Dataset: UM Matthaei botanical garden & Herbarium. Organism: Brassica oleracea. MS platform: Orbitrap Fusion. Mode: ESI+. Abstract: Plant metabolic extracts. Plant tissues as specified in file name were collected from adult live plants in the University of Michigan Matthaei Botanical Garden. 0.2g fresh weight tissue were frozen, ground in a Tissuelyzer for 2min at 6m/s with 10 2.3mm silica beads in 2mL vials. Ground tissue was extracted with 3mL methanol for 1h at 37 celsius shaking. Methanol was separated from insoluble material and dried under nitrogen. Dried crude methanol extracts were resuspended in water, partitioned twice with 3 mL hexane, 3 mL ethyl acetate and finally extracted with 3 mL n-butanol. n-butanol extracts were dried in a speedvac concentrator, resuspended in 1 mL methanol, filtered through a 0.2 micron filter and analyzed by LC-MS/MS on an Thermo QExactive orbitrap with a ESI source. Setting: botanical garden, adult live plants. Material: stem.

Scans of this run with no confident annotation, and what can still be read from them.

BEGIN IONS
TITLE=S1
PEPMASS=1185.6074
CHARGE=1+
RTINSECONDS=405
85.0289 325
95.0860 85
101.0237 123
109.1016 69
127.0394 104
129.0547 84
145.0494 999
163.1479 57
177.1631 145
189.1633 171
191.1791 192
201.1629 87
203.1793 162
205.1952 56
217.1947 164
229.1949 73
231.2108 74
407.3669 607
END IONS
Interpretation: By mass alone: 163.1479 C12H19+, 145.0494 C6H9O4+, 129.0547 C6H9O3+, 127.0394 C6H7O3+, 109.1016 C8H13+, 101.0237 C4H5O3+, 95.0860 C7H11+, 85.0289 C4H5O2+.

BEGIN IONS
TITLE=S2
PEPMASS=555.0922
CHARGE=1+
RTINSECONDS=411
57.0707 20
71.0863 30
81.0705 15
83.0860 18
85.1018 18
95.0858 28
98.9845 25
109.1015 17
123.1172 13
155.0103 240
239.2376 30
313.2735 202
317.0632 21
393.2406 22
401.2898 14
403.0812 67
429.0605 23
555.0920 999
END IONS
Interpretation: By mass alone: 123.1172 C9H15+, 109.1015 C8H13+, 95.0858 C7H11+, 83.0860 C6H11+.

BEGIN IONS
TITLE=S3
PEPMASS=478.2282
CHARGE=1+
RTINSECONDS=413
147.1171 53 C11H15+
165.1274 44 C11H17O+
229.1433 27
267.1588 999 C15H23O4+
285.1696 291 C15H25O5+
306.2785 292
END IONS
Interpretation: Best ion formula, uncertain: C21H36NO11+. Estimated probability 0.82.
